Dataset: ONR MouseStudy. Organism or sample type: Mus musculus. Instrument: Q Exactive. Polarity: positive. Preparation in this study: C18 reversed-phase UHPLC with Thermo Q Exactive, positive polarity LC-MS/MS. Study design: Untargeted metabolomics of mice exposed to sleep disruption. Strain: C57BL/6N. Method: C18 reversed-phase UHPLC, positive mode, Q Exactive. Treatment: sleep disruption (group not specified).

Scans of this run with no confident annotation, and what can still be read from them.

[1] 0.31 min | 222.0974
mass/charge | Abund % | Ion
56.050 | 3 | 
60.045 | 10 | C2H6NO+
70.065 | 2 | 
74.060 | 11 | C3H8NO+
84.044 | 22 | C4H6NO+
84.081 | 2 | 
90.055 | 6 | C3H8NO2+
96.044 | 10 | C5H6NO+
97.028 | 5 | C5H5O2+
98.060 | 12 | C5H8NO+
102.055 | 6 | C4H8NO2+
108.044 | 3 | 
109.028 | 3 | 
120.065 | 4 | 
122.060 | 6 | C7H8NO+
126.055 | 59 | C6H8NO2+ (loss of C2H8O4)
127.039 | 4 | 
127.058 | 4 | 
131.058 | 7 | 
138.055 | 100 | C7H8NO2+ (loss of CH8O4)
139.058 | 8 | 
140.071 | 13 | C7H10NO2+ (loss of CH6O4)
144.065 | 44 | C6H10NO3+ (loss of C2H6O3)
145.069 | 3 | 
158.081 | 23 | C7H12NO3+ (loss of CH2O2 + H2O)
168.065 | 26 | C8H10NO3+ (loss of 3 H2O)
169.069 | 3 | 
176.092 | 8 | C7H14NO4+ (loss of CH2O2)
186.076 | 62 | C8H12NO4+ (loss of 2 H2O)
187.079 | 7 | 
189.035 | 2 | 
198.985 | 3 | 
199.020 | 3 | 
204.087 | 49 | C8H14NO5+ (loss of H2O)
205.090 | 5 | 
222.098 | 3 | C8H16NO6+ precursor
-> [M+H]+ of C8H15NO6; probably N-acetylglucosamine, CC(=O)NC1C(O)OC(CO)C(O)C1O or a near isomer. Likely class: Organooxygen compounds.

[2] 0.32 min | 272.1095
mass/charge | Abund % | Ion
70.065 | 17 | C4H8N+
72.081 | 5 | C4H10N+
73.029 | 3 | 
84.044 | 3 | 
84.081 | 15 | C5H10N+
85.028 | 4 | 
87.044 | 7 | C4H7O2+
97.028 | 3 | 
110.071 | 9 | 
112.087 | 4 | 
114.066 | 9 | 
116.071 | 9 | C5H10NO2+
122.060 | 4 | 
126.055 | 4 | 
128.071 | 3 | 
129.102 | 3 | 
130.086 | 5 | C6H12NO2+
134.060 | 5 | C8H8NO+
136.062 | 29 | 
137.046 | 100 | 
152.070 | 4 | C8H10NO2+
156.076 | 4 | 
175.119 | 6 | 
182.080 | 6 | 
183.113 | 4 | 
198.985 | 21 | 
199.986 | 4 | 
200.983 | 4 | 
208.096 | 8 | 
213.123 | 6 | 
216.996 | 3 | 
224.092 | 7 | 
226.119 | 8 | 
254.101 | 12 | C10H17NNaO5+ (loss of H2O)
255.099 | 4 | 
272.111 | 59 | C10H19NNaO6+ precursor
-> C10H19NNaO6+; most likely C10H19NO6 as [M+Na]+. No structure assigned. Another ion of the same compound would help confirm this.

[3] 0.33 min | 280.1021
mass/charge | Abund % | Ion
72.081 | 28 | C4H10N+
81.034 | 55 | C5H5O+
84.044 | 24 | C4H6NO+
84.081 | 45 | C5H10N+
85.028 | 13 | C4H5O2+
96.044 | 11 | C5H6NO+
97.028 | 51 | C5H5O2+
102.055 | 14 | C4H8NO2+
114.055 | 13 | C5H8NO2+
118.086 | 28 | C5H12NO2+
127.039 | 8 | C6H7O3+
128.070 | 28 | C6H10NO2+
130.050 | 28 | C5H8NO3+
130.086 | 32 | C6H12NO2+
131.058 | 20 | 
134.060 | 9 | C8H8NO+
148.060 | 9 | C5H10NO4+
162.055 | 17 | C9H8NO2+
180.065 | 82 | C9H10NO3+
181.069 | 9 | 
196.097 | 13 | 
198.076 | 12 | C9H12NO4+ (loss of CH6O4)
198.112 | 12 | 
208.060 | 16 | C10H10NO4+ (loss of H8O4)
216.087 | 33 | C9H14NO5+ (loss of CH2O2 + H2O)
216.123 | 56 | 
225.123 | 13 | 
226.071 | 58 | C10H12NO5+ (loss of 3 H2O)
234.133 | 14 | 
244.081 | 62 | C10H14NO6+ (loss of 2 H2O)
244.118 | 47 | 
245.084 | 8 | 
262.092 | 100 | C10H16NO7+ (loss of H2O)
262.128 | 95 | 
263.095 | 14 | 
263.131 | 15 | 
-> C10H18NO8+; most likely C10H17NO8 as [M+H]+. No structure assigned. This scan alone may not settle the call.
Ranked candidates for C10H17NO8 [M+H]+: 6% O=C(O)CCC(NCC1(O)OCC(O)C1O)C(=O)O (in silico); 3% O=C(O)CCC(NCC(=O)C(O)C(O)CO)C(=O)O (in silico); 3% NC(CCC(=O)O)C(=O)OCC1OC(O)C(O)C1O; 88% none of these

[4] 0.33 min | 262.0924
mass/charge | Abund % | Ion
58.066 | 43 | C3H8N+
70.065 | 19 | C4H8N+
72.081 | 67 | C4H10N+
81.034 | 52 | C5H5O+
84.044 | 47 | C4H6NO+
84.081 | 100 | C5H10N+
85.028 | 32 | C4H5O2+
86.096 | 28 | C5H12N+
88.039 | 33 | C3H6NO2+
97.028 | 53 | C5H5O2+
98.060 | 18 | C5H8NO+
98.984 | 44 | 
102.055 | 25 | C4H8NO2+
114.055 | 16 | C5H8NO2+
116.071 | 17 | C5H10NO2+
118.086 | 32 | C5H12NO2+
126.055 | 21 | C6H8NO2+
127.039 | 19 | C6H7O3+
128.071 | 30 | C6H10NO2+
129.102 | 33 | 
130.050 | 36 | C5H8NO3+
130.086 | 49 | C6H12NO2+
131.058 | 17 | 
134.045 | 24 | C4H8NO4+
138.055 | 31 | C7H8NO2+
148.060 | 50 | C5H10NO4+
180.065 | 55 | C9H10NO3+ (loss of CH6O4)
198.112 | 26 | 
216.088 | 26 | C9H14NO5+ (loss of CH2O2)
216.123 | 76 | 
226.071 | 31 | C10H12NO5+ (loss of 2 H2O)
244.082 | 23 | C10H14NO6+ (loss of H2O)
244.118 | 70 | 
245.115 | 23 | 
245.150 | 38 | 
262.093 | 32 | C10H16NO7+ precursor
-> C10H16NO7+; most likely C10H15NO7 as [M+H]+. No structure assigned. Likely class: Carboxylic acids and derivatives.

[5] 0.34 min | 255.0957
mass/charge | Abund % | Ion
69.034 | 9 | C4H5O+
70.065 | 4 | 
71.049 | 4 | 
72.081 | 13 | C4H10N+
84.081 | 21 | C5H10N+
87.044 | 2 | 
95.060 | 2 | 
99.044 | 4 | 
109.076 | 5 | C6H9N2+
110.071 | 10 | 
118.086 | 13 | C5H12NO2+
121.040 | 11 | C6H5N2O+
123.055 | 4 | 
124.039 | 5 | C6H6NO2+
126.055 | 11 | C6H8NO2+
130.086 | 7 | C6H12NO2+
137.046 | 100 | 
138.050 | 9 | 
139.050 | 72 | C6H7N2O2+
140.035 | 3 | 
140.054 | 4 | 
153.066 | 18 | C7H9N2O2+
156.077 | 4 | 
196.072 | 23 | 
210.113 | 3 | 
255.098 | 96 | C11H15N2O5+ precursor
-> Composition C11H15N2O5+; not identified further.

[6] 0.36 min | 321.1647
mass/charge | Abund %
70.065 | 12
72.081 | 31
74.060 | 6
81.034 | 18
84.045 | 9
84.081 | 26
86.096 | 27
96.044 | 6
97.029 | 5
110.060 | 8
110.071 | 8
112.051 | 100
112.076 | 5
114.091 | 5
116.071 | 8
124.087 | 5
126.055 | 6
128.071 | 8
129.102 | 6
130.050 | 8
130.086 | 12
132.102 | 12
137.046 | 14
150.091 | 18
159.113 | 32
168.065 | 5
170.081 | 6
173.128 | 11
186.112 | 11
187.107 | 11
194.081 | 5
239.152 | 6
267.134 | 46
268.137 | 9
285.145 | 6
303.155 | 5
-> Precursor loses 3 H2O to 267.134, C6H10O5 to 159.113. Low-mass fragments fit 130.050 C5H8NO3+, 116.071 C5H10NO2+, 86.096 C5H12N+, 84.081 C5H10N+, 84.045 C4H6NO+, 74.060 C3H8NO+, 72.081 C4H10N+, 70.065 C4H8N+.

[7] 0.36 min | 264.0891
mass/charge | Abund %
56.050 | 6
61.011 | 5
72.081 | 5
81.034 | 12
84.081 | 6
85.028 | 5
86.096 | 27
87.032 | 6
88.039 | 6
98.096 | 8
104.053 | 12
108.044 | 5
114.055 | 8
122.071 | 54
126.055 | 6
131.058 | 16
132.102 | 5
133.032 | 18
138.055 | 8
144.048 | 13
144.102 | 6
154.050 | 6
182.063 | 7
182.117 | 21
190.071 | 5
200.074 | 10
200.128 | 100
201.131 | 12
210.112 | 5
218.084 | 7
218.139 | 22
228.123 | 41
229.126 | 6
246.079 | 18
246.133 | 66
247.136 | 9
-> Precursor loses H2O to 246.079. Low-mass fragments fit 114.055 C5H8NO2+, 98.096 C6H12N+, 88.039 C3H6NO2+, 86.096 C5H12N+, 84.081 C5H10N+, 56.050 C3H6N+.

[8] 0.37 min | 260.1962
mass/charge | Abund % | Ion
72.081 | 3 | 
84.044 | 2 | 
84.081 | 100 | C5H10N+
85.084 | 5 | 
86.096 | 45 | C5H12N+
101.107 | 5 | C5H13N2+
128.027 | 8 | 
129.102 | 24 | C6H13N2O+
130.050 | 7 | C5H8NO3+
130.086 | 8 | C6H12NO2+
143.118 | 2 | 
147.076 | 11 | C5H11N2O3+
147.113 | 15 | C6H15N2O2+
148.060 | 5 | 
243.170 | 11 | C12H23N2O3+ (loss of NH3)
260.196 | 22 | C12H26N3O3+ precursor
-> Tentatively H-Lys-Leu-OH, CC(C)CC(NC(=O)C(N)CCCCN)C(=O)O or a related isomer (C12H25N3O3, [M+H]+). Likely class: Carboxylic acids and derivatives.
Ranked candidates for C12H25N3O3 [M+H]+: 56% H-Lys-Leu-OH, CC(C)CC(NC(=O)C(N)CCCCN)C(=O)O; 4% Lysyl-Isoleucine, CCC(C)C(NC(=O)C(N)CCCCN)C(=O)O; 40% none of these

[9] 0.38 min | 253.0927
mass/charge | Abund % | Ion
69.034 | 4 | C4H5O+
99.044 | 5 | C5H7O2+
117.055 | 2 | 
136.062 | 30 | 
137.046 | 100 | C5H5N4O+
138.050 | 5 | 
153.066 | 2 | 
253.093 | 36 | C10H13N4O4+ precursor
-> Tentatively Deoxyinosine, O=c1[nH]cnc2c1ncn2C1CC(O)C(CO)O1 or a related isomer (C10H12N4O4, [M+H]+).
Ranked candidates for C10H12N4O4 [M+H]+: 17% Deoxyinosine, O=c1[nH]cnc2c1ncn2C1CC(O)C(CO)O1; 3% O=c1[nH]cnc2c1ncn2C1COC(CO)C1O; 80% none of these

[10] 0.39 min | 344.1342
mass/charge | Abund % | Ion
69.034 | 8 | C4H5O+
70.065 | 48 | C4H8N+
72.081 | 42 | C4H10N+
84.044 | 11 | C4H6NO+
84.081 | 36 | C5H10N+
85.029 | 9 | C4H5O2+
86.096 | 34 | C5H12N+
97.028 | 15 | C5H5O2+
107.049 | 11 | C7H7O+
116.071 | 23 | C5H10NO2+
119.049 | 8 | C8H7O+
123.044 | 14 | C7H7O2+
127.039 | 12 | C6H7O3+
129.102 | 45 | 
130.050 | 27 | C5H8NO3+
130.086 | 8 | C6H12NO2+
132.102 | 9 | C6H14NO2+
136.076 | 34 | C8H10NO+
144.065 | 10 | C6H10NO3+
147.044 | 11 | C9H7O2+
147.076 | 46 | 
148.076 | 35 | C9H10NO+
165.055 | 39 | C9H9O3+
169.133 | 17 | 
171.149 | 17 | 
182.081 | 38 | C9H12NO3+
185.165 | 11 | 
194.081 | 18 | C10H12NO3+
260.091 | 17 | C14H14NO4+ (loss of CH8O4)
280.117 | 52 | C14H18NO5+ (loss of CH2O2 + H2O)
281.121 | 9 | 
308.112 | 70 | C15H18NO6+ (loss of 2 H2O)
309.114 | 14 | 
326.123 | 100 | C15H20NO7+ (loss of H2O)
327.125 | 21 | 
344.138 | 12 | C15H22NO8+ precursor
-> [M+H]+ of C15H21NO8; probably N-Fructosyl tyrosine, O=C(O)C(Cc1ccc(O)cc1)NCC1(O)OC(CO)C(O)C1O or a near isomer. Likely class: Carboxylic acids and derivatives.
Ranked candidates for C15H21NO8 [M+H]+: 26% N-Fructosyl tyrosine, O=C(O)C(Cc1ccc(O)cc1)NCC1(O)OC(CO)C(O)C1O; 15% N-(1-deoxy-fructopyranos-1-yl)-tyrosine betaine, O=C(O)C(Cc1ccc(O)cc1)NCC1(O)OCC(O)C(O)C1O; 3% O=C(O)C(Cc1ccc(O)cc1)NCC(=O)C(O)C(O)C(O)CO; 56% none of these

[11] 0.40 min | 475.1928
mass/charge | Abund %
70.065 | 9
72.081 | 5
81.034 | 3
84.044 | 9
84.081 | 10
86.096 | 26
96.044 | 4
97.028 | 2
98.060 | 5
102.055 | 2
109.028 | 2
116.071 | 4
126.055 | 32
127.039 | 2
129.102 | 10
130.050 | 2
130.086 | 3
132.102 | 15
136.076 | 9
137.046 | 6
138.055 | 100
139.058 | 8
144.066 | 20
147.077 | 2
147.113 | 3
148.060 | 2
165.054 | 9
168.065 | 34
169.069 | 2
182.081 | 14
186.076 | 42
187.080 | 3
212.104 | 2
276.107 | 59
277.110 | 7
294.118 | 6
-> Low-mass fragments fit 144.066 C6H10NO3+, 86.096 C5H12N+, 84.081 C5H10N+, 84.044 C4H6NO+, 72.081 C4H10N+, 70.065 C4H8N+. Candidate ion formulas, none certain: C20H31N2O11+ (94% of fragment height).

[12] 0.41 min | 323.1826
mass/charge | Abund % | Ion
58.066 | 8 | C3H8N+
60.056 | 100 | 
70.065 | 3 | 
72.081 | 3 | 
84.081 | 9 | C5H10N+
86.096 | 8 | C5H12N+
101.107 | 2 | 
110.060 | 2 | 
127.087 | 39 | C6H11N2O+
128.090 | 2 | 
130.086 | 2 | 
132.102 | 6 | C6H14NO2+
150.055 | 2 | 
176.071 | 3 | 
219.076 | 4 | 
238.155 | 6 | C12H20N3O2+ (loss of C2H3N3O)
264.134 | 20 | C13H18N3O3+ (loss of CH5N3)
265.137 | 3 | 
305.112 | 4 | 
-> Tentative composition C14H23N6O3+.

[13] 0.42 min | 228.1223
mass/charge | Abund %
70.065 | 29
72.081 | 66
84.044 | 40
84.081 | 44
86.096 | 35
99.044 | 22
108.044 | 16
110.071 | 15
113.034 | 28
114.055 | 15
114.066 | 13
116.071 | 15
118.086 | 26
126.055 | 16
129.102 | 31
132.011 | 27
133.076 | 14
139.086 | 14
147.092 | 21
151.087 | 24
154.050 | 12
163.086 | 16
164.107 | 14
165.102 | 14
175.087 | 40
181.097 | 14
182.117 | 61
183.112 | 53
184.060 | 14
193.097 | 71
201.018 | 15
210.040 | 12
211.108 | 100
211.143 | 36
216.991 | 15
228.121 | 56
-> Precursor loses CH2O2 to 182.117, CH2O2 + H2O to 164.107. Low-mass fragments fit 147.092 C9H11N2+, 133.076 C8H9N2+, 118.086 C5H12NO2+, 116.071 C5H10NO2+, 114.055 C5H8NO2+, 86.096 C5H12N+, 84.081 C5H10N+, 84.044 C4H6NO+, 72.081 C4H10N+, 70.065 C4H8N+.

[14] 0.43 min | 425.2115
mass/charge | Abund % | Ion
69.034 | 5 | C4H5O+
70.065 | 12 | C4H8N+
72.081 | 8 | C4H10N+
81.034 | 5 | C5H5O+
84.044 | 11 | C4H6NO+
84.081 | 27 | C5H10N+
85.028 | 5 | C4H5O2+
86.097 | 59 | C5H12N+
96.044 | 5 | C5H6NO+
97.028 | 5 | C5H5O2+
98.060 | 7 | C5H8NO+
99.044 | 4 | C5H7O2+
102.055 | 5 | C4H8NO2+
110.071 | 6 | C5H8N3+
114.055 | 4 | C5H8NO2+
116.071 | 6 | C5H10NO2+
126.055 | 33 | C6H8NO2+
129.102 | 11 | C6H13N2O+
130.086 | 7 | C6H12NO2+
132.102 | 58 | C6H14NO2+
136.076 | 22 | C8H10NO+
137.046 | 5 | C5H5N4O+
138.055 | 100 | C7H8NO2+
139.058 | 9 | 
144.066 | 23 | C6H10NO3+
164.107 | 4 | C10H14NO+
168.066 | 36 | C8H10NO3+
186.076 | 39 | C8H12NO4+
200.128 | 6 | C10H18NO3+
228.122 | 6 | C11H18NO4+
246.133 | 11 | 
258.133 | 7 | C12H20NO5+
276.108 | 52 | C12H14N5O3+
276.143 | 8 | 
277.111 | 8 | 
340.158 | 6 | 
-> Tentative composition C18H29N6O6+. The call may need more than this one scan.
Ranked candidates for C18H28N6O6 [M+H]+: 22% Ser-Arg-Tyr, NC(N)=NCCCC(NC(=O)C(N)CO)C(=O)NC(Cc1ccc(O)cc1)C(=O)O; 78% none of these

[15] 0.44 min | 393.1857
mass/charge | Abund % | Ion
69.034 | 5 | C4H5O+
70.065 | 6 | C4H8N+
72.081 | 6 | C4H10N+
81.034 | 15 | C5H5O+
82.065 | 5 | C5H8N+
84.044 | 6 | C4H6NO+
84.081 | 27 | C5H10N+
86.096 | 38 | C5H12N+
96.044 | 21 | C5H6NO+
120.081 | 5 | C8H10N+
129.102 | 5 | C6H13N2O+
130.050 | 5 | C5H8NO3+
132.102 | 9 | C6H14NO2+
140.082 | 5 | 
148.060 | 6 | C5H10NO4+
150.055 | 5 | C8H8NO2+
151.039 | 6 | C8H7O3+
164.107 | 70 | C10H14NO+
165.111 | 7 | 
166.123 | 10 | C10H16NO+
178.050 | 6 | C9H8NO3+
179.034 | 17 | C9H7O4+
182.118 | 11 | C10H16NO2+
196.060 | 6 | C9H10NO4+
200.128 | 44 | C10H18NO3+
201.132 | 5 | 
218.139 | 5 | C10H20NO4+
225.123 | 5 | C11H17N2O3+
226.071 | 12 | 
241.154 | 8 | C12H21N2O3+
338.169 | 5 | 
338.207 | 14 | 
339.155 | 100 | C16H23N2O6+ (loss of 3 H2O)
340.158 | 21 | 
357.166 | 16 | C16H25N2O7+ (loss of 2 H2O)
375.177 | 7 | C16H27N2O8+ (loss of H2O)
-> C16H29N2O9+; most likely C16H28N2O9 as [M+H]+. No structure assigned.

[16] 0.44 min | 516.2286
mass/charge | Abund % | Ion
70.065 | 7 | C4H8N+
72.081 | 3 | 
84.081 | 4 | 
86.096 | 12 | C5H12N+
116.071 | 2 | 
129.102 | 5 | 
131.058 | 4 | 
132.102 | 5 | C6H14NO2+
137.046 | 87 | 
138.050 | 3 | 
182.117 | 5 | C10H16NO2+
190.071 | 3 | 
200.128 | 41 | C10H18NO3+
201.131 | 5 | 
210.113 | 2 | 
218.139 | 17 | C10H20NO4+
228.123 | 32 | C11H18NO4+
229.127 | 3 | 
246.133 | 100 | C11H20NO5+
247.137 | 12 | 
264.144 | 24 | C11H22NO6+
265.147 | 3 | 
-> Tentative composition C20H38NO14+. This scan alone may not settle the call.
